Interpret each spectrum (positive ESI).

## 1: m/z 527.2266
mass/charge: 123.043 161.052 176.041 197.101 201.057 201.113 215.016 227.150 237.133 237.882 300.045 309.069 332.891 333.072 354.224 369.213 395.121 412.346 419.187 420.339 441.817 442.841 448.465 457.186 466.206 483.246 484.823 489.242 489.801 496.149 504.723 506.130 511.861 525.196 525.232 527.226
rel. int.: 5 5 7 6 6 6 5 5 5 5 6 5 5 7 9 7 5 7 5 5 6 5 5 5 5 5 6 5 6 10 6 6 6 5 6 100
Composition C27H36NaO9+; not identified further. This ion alone may not settle the call. It comes off at 5.1 min.

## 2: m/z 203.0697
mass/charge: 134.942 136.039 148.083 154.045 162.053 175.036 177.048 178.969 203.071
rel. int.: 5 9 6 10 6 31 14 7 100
Composition C12H11O3+; not identified further. This scan alone may not settle the call. It comes off at 2.2 min.

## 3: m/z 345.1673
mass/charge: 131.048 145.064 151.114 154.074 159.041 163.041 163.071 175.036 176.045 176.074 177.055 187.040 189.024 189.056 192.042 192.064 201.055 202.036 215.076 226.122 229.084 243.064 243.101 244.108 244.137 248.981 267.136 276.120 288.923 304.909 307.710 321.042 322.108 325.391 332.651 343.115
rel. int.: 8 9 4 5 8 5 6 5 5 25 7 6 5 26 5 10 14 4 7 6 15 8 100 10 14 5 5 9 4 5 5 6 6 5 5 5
ann: [C9H7O+] [C10H9O+] - - - - - - - - [C10H9O3+] [C11H7O3+] - [C11H9O3+] - - [C12H9O3+] - - - [C14H13O3+] [C14H11O4+] [C15H15O3+] - - - [C18H19O2+] - - - - - - - - -
C20H25O5+; most likely C20H24O5 as [M+H]+. No structure assigned. This scan alone may not settle the call. Confidence 0.80. It comes off at 7.2 min.
Ranked candidates: COc1ccc2ccc(=O)oc2c1CC(OC(=O)CC(C)C)C(C)(C)O as [M+H-H2O]+, p=0.07; C=C(C)C(COC(=O)CC(C)C)c1c(OC)ccc2ccc(=O)oc12 as [M+H]+, p=0.06; COc1ccc2ccc(=O)oc2c1CC=C(C)COC(=O)CC(C)C as [M+H]+, p=0.03; none of these, p=0.84

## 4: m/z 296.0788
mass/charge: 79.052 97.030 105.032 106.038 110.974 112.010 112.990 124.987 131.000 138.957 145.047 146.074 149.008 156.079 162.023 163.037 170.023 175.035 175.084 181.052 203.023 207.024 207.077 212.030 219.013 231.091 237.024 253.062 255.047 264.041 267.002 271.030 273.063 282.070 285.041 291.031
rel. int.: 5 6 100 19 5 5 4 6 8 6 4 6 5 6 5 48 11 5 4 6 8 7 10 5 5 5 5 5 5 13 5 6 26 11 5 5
By mass alone: 97.030 C5H5O2+. Candidate ion formulas, none certain: C13H15ClN3O3+ 0.21. It comes off at 1.6 min.

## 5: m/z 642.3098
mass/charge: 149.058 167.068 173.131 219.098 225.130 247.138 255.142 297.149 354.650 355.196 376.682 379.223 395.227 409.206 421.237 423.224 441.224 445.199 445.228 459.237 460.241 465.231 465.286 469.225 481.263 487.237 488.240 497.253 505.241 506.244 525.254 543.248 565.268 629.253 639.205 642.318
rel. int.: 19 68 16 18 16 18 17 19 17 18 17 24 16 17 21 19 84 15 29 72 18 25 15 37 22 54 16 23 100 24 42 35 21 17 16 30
ann: [C9H9O2+] - [C13H17+] - - - [C10H23O7+] [C19H21O3+] - [C15H31O9+] - - [C18H35O9+] [C18H33O10+] - [C19H35O10+] - - [C18H37O12+] [C26H35O7+] - - [C26H41O7+] [C20H37O12+] [C22H41O11+] [C20H39O13+] - [C29H37O7+] [C27H37O9+] - [C23H41O13+] - [C29H41O11+] - - [precursor]
Best ion formula, uncertain: C31H48NO13+. This ion alone may not settle the call. Confidence 0.72. It comes off at 3.6 min.

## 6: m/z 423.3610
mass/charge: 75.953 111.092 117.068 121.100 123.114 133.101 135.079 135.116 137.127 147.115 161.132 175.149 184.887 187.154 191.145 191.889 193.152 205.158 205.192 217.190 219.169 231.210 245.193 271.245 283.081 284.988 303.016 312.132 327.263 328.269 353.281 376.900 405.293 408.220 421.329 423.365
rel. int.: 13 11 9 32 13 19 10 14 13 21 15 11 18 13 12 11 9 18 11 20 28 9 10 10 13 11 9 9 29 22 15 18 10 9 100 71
By mass alone: 161.132 C12H17+, 133.101 C10H13+, 111.092 C6H11N2+. It comes off at 11.3 min.

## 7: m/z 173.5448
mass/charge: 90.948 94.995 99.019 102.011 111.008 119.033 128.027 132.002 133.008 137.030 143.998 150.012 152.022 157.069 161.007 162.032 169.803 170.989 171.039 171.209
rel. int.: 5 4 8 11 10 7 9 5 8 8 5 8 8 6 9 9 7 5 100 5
No annotation. It comes off at 0.6 min.

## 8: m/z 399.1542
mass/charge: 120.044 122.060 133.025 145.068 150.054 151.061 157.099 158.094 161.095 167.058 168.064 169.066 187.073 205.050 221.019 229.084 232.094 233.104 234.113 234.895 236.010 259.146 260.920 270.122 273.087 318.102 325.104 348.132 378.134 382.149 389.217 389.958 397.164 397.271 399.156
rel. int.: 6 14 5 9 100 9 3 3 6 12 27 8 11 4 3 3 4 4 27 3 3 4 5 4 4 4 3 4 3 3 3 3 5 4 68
Candidate ion formulas, none certain: C21H23N2O6+ 0.28. It comes off at 5.3 min.

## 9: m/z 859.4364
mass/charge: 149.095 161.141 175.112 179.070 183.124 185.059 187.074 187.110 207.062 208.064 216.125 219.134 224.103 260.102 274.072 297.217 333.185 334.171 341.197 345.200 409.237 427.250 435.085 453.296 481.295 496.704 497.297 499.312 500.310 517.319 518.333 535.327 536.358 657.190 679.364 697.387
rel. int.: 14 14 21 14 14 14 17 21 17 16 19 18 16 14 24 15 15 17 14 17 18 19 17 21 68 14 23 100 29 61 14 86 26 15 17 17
ann: [C10H13O+] - [C12H15O+] [C10H11O3+] - [C12H9O2+] [C12H11O2+] [C13H15O+] - - - - - - - - [C23H25O2+] - [C18H29O6+] - [C26H33O4+] - [C27H15O6+] [C29H41O4+] [C30H41O5+] - [C23H45O11+] [C23H47O11+] - - - [C30H47O8+] - - [C36H55O12+] -
Best ion formula, uncertain: C42H67O18+. Confidence 0.57. It comes off at 3.0 min.

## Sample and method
Organism: Citrus sinensis
Mass spectrometer: maXis 4G
Study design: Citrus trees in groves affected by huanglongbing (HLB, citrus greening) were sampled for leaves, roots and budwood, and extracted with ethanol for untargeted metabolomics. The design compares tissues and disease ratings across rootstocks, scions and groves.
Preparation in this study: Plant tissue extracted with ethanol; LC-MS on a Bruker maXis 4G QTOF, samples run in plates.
Run details: hlb disease rating: 5; health: Sick; material: Roots; genotype: rootstock: Swingle; strain: Valencia
Project: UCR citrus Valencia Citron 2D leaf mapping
